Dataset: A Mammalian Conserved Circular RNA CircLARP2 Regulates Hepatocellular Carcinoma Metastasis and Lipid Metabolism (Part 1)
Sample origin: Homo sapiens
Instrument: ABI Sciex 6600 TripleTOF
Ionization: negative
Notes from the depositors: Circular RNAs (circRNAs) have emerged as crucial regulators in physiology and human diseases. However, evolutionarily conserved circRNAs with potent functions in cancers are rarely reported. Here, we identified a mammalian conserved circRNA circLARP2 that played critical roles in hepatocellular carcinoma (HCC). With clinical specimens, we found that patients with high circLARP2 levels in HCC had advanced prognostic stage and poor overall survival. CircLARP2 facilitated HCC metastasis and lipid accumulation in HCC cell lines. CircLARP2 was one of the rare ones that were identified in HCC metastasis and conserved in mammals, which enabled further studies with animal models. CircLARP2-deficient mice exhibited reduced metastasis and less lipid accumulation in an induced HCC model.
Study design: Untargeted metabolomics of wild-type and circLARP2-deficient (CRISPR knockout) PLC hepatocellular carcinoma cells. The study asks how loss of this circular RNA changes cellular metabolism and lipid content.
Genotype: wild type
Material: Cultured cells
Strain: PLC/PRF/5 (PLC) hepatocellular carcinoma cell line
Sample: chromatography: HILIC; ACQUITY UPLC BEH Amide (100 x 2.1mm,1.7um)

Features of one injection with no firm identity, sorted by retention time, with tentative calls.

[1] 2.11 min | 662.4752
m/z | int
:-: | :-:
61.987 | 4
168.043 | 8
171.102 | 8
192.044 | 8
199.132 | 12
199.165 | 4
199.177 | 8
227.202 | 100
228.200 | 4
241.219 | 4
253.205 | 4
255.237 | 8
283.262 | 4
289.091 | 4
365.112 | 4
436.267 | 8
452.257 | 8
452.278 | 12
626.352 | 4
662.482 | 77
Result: Probably PE 30:0, C35H70NO8P, as [M-H]-.
Peak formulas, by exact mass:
- 662.482 C35H69NO8P- (precursor)
- 452.278 C21H43NO7P-
- 283.262 C18H35O2-
- 241.219 C15H29O2-
- 227.202 C14H27O2-
- 171.102 C9H15O3-
- 168.043 C4H11NO4P-

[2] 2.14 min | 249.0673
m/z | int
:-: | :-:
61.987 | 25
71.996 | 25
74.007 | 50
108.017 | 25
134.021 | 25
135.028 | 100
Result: Tentative formulas, best first: C10H12F3N2S-, score 0.10. The spectrum may be mixed.

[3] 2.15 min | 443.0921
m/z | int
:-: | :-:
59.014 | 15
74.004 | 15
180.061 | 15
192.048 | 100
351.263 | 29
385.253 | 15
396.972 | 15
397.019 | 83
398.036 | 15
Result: Losses from the precursor: C2H7N to 398.036. Low-mass fragments fit 59.014 C2H3O2-.

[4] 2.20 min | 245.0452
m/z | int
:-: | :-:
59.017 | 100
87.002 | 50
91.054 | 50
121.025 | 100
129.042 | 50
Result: Ion formula probably C13H9O5-. Much of the strong signal is not assigned to this ion. The spectrum may be mixed.

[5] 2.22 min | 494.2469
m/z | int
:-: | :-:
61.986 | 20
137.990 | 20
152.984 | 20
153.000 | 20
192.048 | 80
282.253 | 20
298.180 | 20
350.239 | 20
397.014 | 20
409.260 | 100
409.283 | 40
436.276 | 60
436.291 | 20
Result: Tentative formulas, best first: C28H36N3O3S-, score 0.19.

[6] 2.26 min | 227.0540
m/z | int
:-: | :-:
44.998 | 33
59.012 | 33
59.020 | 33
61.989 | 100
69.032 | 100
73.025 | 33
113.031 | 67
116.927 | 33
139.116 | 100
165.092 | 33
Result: Ion formula probably C10H11O6-. A better scan would help confirm this. Much of the strong signal is not assigned to this ion. The spectrum may be mixed.

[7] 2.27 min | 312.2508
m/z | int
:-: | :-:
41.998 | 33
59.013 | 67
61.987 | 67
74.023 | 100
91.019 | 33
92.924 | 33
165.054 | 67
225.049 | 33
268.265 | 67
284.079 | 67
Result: Ion formula probably C18H34NO3-. A better scan would help confirm this.

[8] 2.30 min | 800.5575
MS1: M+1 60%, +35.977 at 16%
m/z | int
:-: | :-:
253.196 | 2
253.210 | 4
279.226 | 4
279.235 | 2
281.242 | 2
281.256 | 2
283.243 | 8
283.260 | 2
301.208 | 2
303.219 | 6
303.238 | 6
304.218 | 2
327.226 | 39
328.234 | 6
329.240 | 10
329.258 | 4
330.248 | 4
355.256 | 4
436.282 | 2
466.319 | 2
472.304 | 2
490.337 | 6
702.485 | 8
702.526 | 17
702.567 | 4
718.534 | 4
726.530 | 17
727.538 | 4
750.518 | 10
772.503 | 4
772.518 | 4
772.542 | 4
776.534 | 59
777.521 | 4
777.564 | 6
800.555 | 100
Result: Ion formula probably C47H79NO7P-. A better scan would help confirm this.
Peak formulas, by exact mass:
- 800.555 C47H79NO7P- (precursor)
- 750.518 C46H73NO5P- (loss of CH6O2)
- 718.534 C46H73NO3P- (loss of CH6O4)
- 702.485 C41H69NO6P- (loss of C6H10O)
- 283.243 C21H31-

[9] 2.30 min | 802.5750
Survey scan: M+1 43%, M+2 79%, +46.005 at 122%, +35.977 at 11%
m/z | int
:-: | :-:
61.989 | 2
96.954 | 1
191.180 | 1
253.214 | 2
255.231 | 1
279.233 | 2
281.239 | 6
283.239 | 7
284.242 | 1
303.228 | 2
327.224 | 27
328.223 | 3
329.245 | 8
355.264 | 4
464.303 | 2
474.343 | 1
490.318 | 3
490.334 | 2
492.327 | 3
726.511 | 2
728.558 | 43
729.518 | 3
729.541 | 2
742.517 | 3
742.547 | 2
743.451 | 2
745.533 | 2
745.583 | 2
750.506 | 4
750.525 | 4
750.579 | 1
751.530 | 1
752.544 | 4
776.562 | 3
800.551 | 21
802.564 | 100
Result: Ion formula probably C47H81NO7P-. A better scan would help confirm this.

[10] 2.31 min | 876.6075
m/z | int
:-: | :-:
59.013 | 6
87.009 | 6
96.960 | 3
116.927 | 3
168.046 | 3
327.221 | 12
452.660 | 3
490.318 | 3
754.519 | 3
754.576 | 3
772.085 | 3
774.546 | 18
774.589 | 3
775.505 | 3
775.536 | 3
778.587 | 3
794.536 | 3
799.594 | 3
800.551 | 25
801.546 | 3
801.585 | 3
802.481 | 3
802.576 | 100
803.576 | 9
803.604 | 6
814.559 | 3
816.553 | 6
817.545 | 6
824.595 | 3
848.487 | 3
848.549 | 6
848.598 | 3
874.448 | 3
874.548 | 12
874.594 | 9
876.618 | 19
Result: Low-mass fragments fit 87.009 C3H3O3-, 59.013 C2H3O2-.

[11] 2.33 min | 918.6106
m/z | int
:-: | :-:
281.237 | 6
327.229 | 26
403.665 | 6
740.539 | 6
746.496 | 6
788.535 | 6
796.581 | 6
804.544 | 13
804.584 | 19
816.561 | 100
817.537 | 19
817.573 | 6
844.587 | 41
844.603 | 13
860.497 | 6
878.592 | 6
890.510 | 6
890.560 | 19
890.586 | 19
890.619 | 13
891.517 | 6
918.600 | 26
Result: Losses from the precursor: CO to 890.619, C2H4 to 890.586.

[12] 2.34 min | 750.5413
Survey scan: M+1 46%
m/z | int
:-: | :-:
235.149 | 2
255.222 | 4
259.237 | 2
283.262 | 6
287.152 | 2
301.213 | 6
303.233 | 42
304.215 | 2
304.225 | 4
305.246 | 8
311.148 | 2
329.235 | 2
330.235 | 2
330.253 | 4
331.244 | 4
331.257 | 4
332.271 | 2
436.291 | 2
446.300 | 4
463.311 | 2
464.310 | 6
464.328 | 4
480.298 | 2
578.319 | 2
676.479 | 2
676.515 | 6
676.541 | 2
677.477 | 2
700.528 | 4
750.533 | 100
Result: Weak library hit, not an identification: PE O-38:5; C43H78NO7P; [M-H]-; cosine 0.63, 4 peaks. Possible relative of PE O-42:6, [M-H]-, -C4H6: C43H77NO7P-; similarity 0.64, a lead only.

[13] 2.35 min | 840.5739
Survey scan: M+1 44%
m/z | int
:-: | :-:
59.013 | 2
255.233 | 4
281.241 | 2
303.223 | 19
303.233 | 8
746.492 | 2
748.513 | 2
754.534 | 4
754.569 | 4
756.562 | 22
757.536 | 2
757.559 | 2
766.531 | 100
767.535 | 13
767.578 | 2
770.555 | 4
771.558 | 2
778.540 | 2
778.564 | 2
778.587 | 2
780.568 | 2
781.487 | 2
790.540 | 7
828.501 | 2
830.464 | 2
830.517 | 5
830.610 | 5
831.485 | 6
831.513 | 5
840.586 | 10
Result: Composition C46H83NO10P-; not identified further. Much of the strong signal is not assigned to this ion.

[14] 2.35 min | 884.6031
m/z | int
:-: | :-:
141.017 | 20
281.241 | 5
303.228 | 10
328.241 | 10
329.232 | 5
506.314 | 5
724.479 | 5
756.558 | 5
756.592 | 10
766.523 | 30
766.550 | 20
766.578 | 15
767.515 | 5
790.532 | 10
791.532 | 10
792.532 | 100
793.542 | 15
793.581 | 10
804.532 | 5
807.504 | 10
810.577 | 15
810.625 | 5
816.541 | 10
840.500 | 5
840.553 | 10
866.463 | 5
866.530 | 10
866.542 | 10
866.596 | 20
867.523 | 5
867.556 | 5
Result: Ion formula probably C48H87NO11P-. This ion alone may not settle the call.
Peak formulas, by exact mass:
- 866.596 C48H85NO10P- (loss of H2O)
- 816.541 C43H79NO11P- (loss of C5H8)
- 793.542 C45H78O9P- (loss of C3H9NO2)
- 790.532 C45H77NO8P- (loss of C3H10O3)
- 724.479 C36H71NO11P- (loss of C12H16)
- 506.314 C28H44NO7-
- 329.232 C18H33O5-

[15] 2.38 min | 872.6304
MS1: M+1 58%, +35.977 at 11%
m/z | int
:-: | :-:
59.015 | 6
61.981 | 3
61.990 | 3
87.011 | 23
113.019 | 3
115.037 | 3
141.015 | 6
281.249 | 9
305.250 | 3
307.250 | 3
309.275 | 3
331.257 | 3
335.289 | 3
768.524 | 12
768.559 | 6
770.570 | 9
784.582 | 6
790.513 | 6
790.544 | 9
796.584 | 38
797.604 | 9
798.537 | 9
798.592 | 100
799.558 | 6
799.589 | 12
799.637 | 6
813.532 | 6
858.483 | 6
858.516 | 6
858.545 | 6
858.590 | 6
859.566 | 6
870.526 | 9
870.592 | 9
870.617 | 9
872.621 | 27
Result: Ion formula probably C48H89NO10P-. The selected precursor is its M+2 isotope peak.

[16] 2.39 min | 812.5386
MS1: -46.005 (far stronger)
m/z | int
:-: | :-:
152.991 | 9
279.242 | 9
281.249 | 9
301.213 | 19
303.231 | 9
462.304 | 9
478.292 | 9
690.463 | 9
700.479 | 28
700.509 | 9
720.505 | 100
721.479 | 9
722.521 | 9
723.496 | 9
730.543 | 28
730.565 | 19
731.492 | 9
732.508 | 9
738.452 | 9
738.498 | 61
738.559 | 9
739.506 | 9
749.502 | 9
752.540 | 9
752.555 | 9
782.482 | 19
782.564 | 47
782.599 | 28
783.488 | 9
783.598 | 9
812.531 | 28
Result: Ion formula probably C44H79NO10P-. A better scan would help confirm this.
